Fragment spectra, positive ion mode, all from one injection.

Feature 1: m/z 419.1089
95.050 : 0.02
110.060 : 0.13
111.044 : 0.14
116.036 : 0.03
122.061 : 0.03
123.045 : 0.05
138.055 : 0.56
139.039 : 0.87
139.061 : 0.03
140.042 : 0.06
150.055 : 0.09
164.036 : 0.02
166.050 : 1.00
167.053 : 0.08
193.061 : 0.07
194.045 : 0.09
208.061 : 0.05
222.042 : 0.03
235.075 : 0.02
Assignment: Formula candidates: C19H19N2O9+ 0.43. Elutes at 3.2 min.

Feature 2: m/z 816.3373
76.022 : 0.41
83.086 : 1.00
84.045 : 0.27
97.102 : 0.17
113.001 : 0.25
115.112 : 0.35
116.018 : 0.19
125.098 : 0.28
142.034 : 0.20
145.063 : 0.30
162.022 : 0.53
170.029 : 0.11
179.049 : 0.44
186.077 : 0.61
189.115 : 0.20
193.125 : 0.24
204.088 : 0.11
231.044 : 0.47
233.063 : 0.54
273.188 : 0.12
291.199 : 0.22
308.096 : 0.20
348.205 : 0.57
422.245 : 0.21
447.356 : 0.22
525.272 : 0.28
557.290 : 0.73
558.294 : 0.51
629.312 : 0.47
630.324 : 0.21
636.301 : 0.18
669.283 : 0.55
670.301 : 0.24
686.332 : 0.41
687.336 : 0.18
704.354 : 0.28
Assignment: By mass alone: 97.102 C7H13+, 84.045 C4H6NO+, 83.086 C6H11+. Elutes at 3.5 min.

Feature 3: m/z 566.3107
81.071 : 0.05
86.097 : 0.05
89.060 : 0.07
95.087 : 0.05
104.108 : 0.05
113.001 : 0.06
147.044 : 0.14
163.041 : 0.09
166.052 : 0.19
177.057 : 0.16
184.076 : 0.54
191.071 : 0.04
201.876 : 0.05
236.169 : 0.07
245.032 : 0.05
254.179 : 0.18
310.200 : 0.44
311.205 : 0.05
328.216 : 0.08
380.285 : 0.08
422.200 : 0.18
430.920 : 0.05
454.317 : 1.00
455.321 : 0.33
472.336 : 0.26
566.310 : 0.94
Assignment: By mass alone: 104.108 C5H14NO+, 89.060 C4H9O2+, 86.097 C5H12N+. Elutes at 3.3 min.

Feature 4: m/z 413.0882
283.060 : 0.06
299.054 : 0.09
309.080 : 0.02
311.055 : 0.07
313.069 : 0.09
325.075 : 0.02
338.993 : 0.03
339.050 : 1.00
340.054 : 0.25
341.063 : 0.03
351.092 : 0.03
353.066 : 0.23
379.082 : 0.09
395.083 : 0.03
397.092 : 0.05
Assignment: C21H17O9+; most likely C21H16O9 as [M+H]+. No structure assigned. (p = 0.82). Elutes at 3.4 min.
Peak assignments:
  m/z 283.060 C16H11O5+
  m/z 299.054 C16H11O6+
  m/z 311.055 C17H11O6+
  m/z 313.069 C17H13O6+
  m/z 339.050 C18H11O7+ loss of C3H6O2
  m/z 353.066 C19H13O7+ loss of C2H4O2

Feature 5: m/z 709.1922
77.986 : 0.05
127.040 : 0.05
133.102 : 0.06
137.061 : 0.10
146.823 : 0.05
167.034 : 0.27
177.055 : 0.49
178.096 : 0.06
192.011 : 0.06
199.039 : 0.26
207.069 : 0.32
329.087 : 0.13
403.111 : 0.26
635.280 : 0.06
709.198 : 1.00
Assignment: Tentatively COc1cc(C=CC(=O)OCC2OC(COC(C)=O)(OC3OC(COC(C)=O)C(OC(C)=O)C(O)C3OC(C)=O)C(O)C2O)ccc1O or a related isomer (C30H38O18, [M+Na]+). Class: Carboxylic acids and derivatives. This scan alone may not settle the call. (p = 0.52). Elutes at 3.2 min.
Chance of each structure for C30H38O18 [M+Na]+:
  COc1cc(C=CC(=O)OC2C(O)C(CO)OC2(COC(C)=O)OC2OC(COC(C)=O)C(O)C(OC(C)=O)C2OC(C)=O)ccc1O, p=15%
  COc1cc(C=CC(=O)OCC2OC(COC(C)=O)(OC3OC(COC(C)=O)C(OC(C)=O)C(O)C3OC(C)=O)C(O)C2O)ccc1O, p=14%
  none of these, p=71%
Peak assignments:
  m/z 133.102 C10H13+
  m/z 167.034 C8H7O4+
  m/z 177.055 C10H9O3+
  m/z 199.039 C12H7O3+
  m/z 329.087 C14H17O9+
  m/z 403.111 C13H23O14+
  m/z 709.198 precursor

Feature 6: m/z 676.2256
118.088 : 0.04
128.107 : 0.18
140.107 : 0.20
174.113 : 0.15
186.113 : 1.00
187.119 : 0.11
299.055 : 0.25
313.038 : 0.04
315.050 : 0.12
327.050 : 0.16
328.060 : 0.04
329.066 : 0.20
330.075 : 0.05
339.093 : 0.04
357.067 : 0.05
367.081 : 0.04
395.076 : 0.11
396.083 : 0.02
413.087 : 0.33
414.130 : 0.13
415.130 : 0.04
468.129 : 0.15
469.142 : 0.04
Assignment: Best ion formula, uncertain: C32H38NO15+. (p = 0.56). Elutes at 3.4 min.
Peak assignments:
  m/z 128.107 C7H14NO+
  m/z 140.107 C8H14NO+
  m/z 174.113 C8H16NO3+
  m/z 186.113 C9H16NO3+
  m/z 299.055 C16H11O6+
  m/z 315.050 C16H11O7+
  m/z 327.050 C17H11O7+
  m/z 329.066 C17H13O7+
  m/z 330.075 C20H12NO4+
  m/z 339.093 C12H19O11+
  m/z 357.067 C11H17O13+
  m/z 395.076 C21H15O8+
  m/z 413.087 C21H17O9+
  m/z 414.130 C22H22O8+•
  m/z 468.129 C24H22NO9+

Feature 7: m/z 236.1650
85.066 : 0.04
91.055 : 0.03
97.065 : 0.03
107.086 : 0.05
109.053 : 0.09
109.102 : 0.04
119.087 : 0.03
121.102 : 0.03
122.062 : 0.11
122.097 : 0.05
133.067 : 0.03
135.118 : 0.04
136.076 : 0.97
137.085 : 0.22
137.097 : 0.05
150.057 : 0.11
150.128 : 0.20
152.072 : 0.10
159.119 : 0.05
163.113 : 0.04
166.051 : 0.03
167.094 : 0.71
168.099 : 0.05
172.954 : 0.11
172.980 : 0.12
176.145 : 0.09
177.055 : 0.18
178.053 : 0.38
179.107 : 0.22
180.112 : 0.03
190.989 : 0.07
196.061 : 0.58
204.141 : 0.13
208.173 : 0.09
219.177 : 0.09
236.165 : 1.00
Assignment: Best ion formula, uncertain: C14H22NO2+. (p = 0.77). Elutes at 3.4 min.
Peak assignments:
  m/z 107.086 C8H11+
  m/z 122.097 C8H12N+
  m/z 136.076 C8H10NO+
  m/z 137.097 C9H13O+ loss of C5H9NO
  m/z 150.128 C10H16N+ loss of C4H6O2
  m/z 167.094 C9H13NO2+•
  m/z 179.107 C11H15O2+ loss of C3H7N
  m/z 236.165 precursor

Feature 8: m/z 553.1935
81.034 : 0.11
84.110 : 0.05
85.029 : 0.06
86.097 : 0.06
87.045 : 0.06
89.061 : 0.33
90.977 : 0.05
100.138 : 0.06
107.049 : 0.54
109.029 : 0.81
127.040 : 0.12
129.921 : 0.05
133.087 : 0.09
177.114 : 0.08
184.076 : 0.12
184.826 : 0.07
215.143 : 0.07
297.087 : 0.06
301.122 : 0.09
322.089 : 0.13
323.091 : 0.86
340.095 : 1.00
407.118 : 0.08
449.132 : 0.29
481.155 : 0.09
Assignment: C26H33O13+; most likely C26H32O13 as [M+H]+. No structure assigned. This scan alone may not settle the call. (p = 0.71). Elutes at 3.2 min.
Peak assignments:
  m/z 81.034 C5H5O+
  m/z 85.029 C4H5O2+
  m/z 87.045 C4H7O2+
  m/z 89.061 C4H9O2+
  m/z 107.049 C7H7O+
  m/z 109.029 C6H5O2+
  m/z 215.143 C15H19O+
  m/z 301.122 C21H17O2+
  m/z 322.089 C12H18O10+•
  m/z 340.095 C19H16O6+•
  m/z 407.118 C16H23O12+
  m/z 449.132 C18H25O13+

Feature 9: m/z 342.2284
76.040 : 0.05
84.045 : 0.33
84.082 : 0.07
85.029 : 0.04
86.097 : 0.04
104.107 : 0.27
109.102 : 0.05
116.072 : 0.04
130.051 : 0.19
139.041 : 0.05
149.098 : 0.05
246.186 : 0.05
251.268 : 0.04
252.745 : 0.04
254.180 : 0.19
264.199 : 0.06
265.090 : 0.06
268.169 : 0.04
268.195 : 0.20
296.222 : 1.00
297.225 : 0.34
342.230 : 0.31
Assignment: Best ion formula, uncertain: C18H32NO5+. Class: Carboxylic acids and derivatives. (p = 0.79). Elutes at 3.3 min.
Peak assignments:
  m/z 76.040 C2H6NO2+
  m/z 84.045 C4H6NO+
  m/z 84.082 C5H10N+
  m/z 85.029 C4H5O2+
  m/z 86.097 C5H12N+
  m/z 104.107 C5H14NO+
  m/z 109.102 C8H13+
  m/z 116.072 C5H10NO2+
  m/z 246.186 C16H24NO+ loss of C2H8O4
  m/z 296.222 C17H30NO3+ loss of CH2O2
  m/z 342.230 precursor

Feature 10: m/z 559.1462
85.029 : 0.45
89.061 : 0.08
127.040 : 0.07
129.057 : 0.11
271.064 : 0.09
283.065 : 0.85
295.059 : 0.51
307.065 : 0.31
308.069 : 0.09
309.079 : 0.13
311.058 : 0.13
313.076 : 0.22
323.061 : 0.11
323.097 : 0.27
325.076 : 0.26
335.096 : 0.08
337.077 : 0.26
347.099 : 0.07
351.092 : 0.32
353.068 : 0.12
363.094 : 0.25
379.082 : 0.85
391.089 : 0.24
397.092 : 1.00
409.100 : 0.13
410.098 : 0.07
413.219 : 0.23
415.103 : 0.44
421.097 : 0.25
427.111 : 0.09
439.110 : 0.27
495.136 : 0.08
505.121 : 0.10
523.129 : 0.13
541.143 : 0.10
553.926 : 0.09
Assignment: C27H27O13+; most likely C27H26O13 as [M+H]+. No structure assigned. Class: Flavonoids. (p = 0.84). Elutes at 3.4 min.
Peak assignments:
  m/z 85.029 C4H5O2+
  m/z 89.061 C4H9O2+
  m/z 127.040 C6H7O3+
  m/z 283.065 C9H15O10+
  m/z 295.059 C17H11O5+
  m/z 307.065 C11H15O10+
  m/z 313.076 C10H17O11+
  m/z 323.061 C11H15O11+
  m/z 323.097 C12H19O10+
  m/z 325.076 C11H17O11+
  m/z 335.096 C13H19O10+
  m/z 337.077 C12H17O11+
  m/z 347.099 C14H19O10+
  m/z 351.092 C13H19O11+
  m/z 363.094 C14H19O11+
  m/z 379.082 C21H15O7+
  m/z 391.089 C15H19O12+
  m/z 397.092 C21H17O8+
  m/z 409.100 C15H21O13+
  m/z 415.103 C21H19O9+
  m/z 421.097 C16H21O13+

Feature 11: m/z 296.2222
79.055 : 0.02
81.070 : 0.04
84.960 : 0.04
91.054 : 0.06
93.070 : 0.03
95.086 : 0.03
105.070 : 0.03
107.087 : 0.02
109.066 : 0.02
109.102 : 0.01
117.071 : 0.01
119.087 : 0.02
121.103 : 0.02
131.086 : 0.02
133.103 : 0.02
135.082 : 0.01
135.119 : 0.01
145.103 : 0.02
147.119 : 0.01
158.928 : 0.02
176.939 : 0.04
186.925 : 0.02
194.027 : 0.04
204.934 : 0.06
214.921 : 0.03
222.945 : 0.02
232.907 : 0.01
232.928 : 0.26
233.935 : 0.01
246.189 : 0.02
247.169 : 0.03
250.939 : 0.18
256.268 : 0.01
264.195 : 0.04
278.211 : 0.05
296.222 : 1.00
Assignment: Best ion formula, uncertain: C17H30NO3+. Another ion of the same compound would help confirm this. Elutes at 3.4 min.

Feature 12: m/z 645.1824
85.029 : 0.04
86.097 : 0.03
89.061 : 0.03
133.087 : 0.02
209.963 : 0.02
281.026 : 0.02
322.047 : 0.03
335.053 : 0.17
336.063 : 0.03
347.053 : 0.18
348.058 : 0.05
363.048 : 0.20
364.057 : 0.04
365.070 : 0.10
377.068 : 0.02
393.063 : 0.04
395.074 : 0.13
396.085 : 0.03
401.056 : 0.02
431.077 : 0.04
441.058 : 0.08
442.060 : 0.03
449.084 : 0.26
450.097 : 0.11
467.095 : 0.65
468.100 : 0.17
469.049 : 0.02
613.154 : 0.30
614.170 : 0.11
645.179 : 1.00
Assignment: Best ion formula, uncertain: C29H34NaO15+. (p = 0.51). Elutes at 3.3 min.
Peak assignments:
  m/z 85.029 C4H5O2+
  m/z 89.061 C4H9O2+
  m/z 363.048 C18H12NaO7+
  m/z 393.063 C12H18NaO13+
  m/z 395.074 C19H16NaO8+
  m/z 431.077 C15H20NaO13+
  m/z 449.084 C22H18NaO9+
  m/z 450.097 C15H23NaO14+•
  m/z 467.095 C22H20NaO10+
  m/z 613.154 C28H30NaO14+ loss of CH4O
  m/z 645.179 precursor

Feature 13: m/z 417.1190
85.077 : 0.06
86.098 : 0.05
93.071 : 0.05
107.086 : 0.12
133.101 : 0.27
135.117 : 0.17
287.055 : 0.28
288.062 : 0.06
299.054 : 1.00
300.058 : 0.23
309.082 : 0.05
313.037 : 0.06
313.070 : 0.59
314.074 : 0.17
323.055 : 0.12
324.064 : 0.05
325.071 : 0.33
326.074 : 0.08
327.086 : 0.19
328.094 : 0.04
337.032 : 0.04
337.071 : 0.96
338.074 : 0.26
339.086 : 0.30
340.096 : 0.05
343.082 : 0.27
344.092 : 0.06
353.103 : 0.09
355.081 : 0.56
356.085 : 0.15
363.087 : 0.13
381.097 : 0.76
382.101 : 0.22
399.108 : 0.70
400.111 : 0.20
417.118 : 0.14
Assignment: Tentatively CC1OC(c2c(O)cc(O)c3c(=O)cc(-c4ccc(O)c(O)c4)oc23)CC(O)C1O or a related isomer (C21H20O9, [M+H]+). (p = 0.50). Elutes at 3.4 min.
Chance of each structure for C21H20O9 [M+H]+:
  CC1OC(c2c(O)cc(O)c3c(=O)cc(-c4ccc(O)c(O)c4)oc23)CC(O)C1O, p=13%
  CC1OC(c2c(O)cc3oc(-c4ccc(O)c(O)c4)cc(=O)c3c2O)CC(O)C1O, p=4%
  none of these, p=83%
Peak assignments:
  m/z 93.071 C7H9+
  m/z 107.086 C8H11+
  m/z 133.101 C10H13+
  m/z 135.117 C10H15+
  m/z 287.055 C15H11O6+
  m/z 299.054 C16H11O6+
  m/z 313.070 C17H13O6+
  m/z 323.055 C18H11O6+ loss of C3H10O3
  m/z 325.071 C18H13O6+ loss of C3H8O3
  m/z 327.086 C18H15O6+ loss of C3H6O3
  m/z 337.071 C19H13O6+ loss of C2H8O3
  m/z 339.086 C19H15O6+ loss of C2H6O3
  m/z 343.082 C18H15O7+ loss of C3H6O2
  m/z 353.103 C20H17O6+ loss of CH2O2 + H2O
  m/z 355.081 C19H15O7+ loss of C2H6O2
  m/z 363.087 C21H15O6+ loss of 3 H2O
  m/z 381.097 C21H17O7+ loss of 2 H2O
  m/z 399.108 C21H19O8+ loss of H2O
  m/z 417.118 precursor

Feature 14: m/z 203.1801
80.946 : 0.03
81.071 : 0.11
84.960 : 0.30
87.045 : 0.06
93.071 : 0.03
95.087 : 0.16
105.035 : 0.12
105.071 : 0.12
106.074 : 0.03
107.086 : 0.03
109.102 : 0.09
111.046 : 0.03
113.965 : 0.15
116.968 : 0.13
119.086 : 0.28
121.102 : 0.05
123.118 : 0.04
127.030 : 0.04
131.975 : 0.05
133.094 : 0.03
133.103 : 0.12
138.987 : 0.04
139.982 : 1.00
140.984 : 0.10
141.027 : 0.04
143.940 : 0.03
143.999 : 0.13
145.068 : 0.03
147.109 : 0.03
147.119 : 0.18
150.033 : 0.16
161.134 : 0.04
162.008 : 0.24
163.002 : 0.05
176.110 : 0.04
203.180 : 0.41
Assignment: Ion formula C15H23+; adduct and structure open. Some main peaks are unassigned, so the spectrum may be mixed. Elutes at 3.3 min.

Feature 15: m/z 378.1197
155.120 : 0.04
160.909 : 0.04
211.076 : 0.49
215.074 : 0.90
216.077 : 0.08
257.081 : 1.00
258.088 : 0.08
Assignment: Formula candidates: C18H20NO8+ 0.60. Assuming C18H20NO8+: fragments: 257.081 C15H13O4+, 211.076 C14H11O2+. Elutes at 3.4 min.

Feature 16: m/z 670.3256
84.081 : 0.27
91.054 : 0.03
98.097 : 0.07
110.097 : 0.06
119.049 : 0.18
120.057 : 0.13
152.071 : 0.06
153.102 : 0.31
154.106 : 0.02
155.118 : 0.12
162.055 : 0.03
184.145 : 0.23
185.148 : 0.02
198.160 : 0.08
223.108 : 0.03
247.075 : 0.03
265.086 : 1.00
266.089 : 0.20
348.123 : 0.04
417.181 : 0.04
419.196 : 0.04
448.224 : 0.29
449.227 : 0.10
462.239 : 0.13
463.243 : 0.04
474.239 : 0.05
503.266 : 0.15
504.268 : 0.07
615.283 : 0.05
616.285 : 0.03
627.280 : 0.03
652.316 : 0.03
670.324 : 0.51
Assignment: By mass alone: 110.097 C7H12N+, 98.097 C6H12N+, 84.081 C5H10N+. Elutes at 3.2 min.

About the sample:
Species: Zea mays
Mass spectrometer: Q-Exactive
Preparation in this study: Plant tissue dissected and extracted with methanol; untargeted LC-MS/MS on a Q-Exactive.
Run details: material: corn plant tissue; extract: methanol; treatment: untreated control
Project: Corn-Bacillus Interaction V
MassIVE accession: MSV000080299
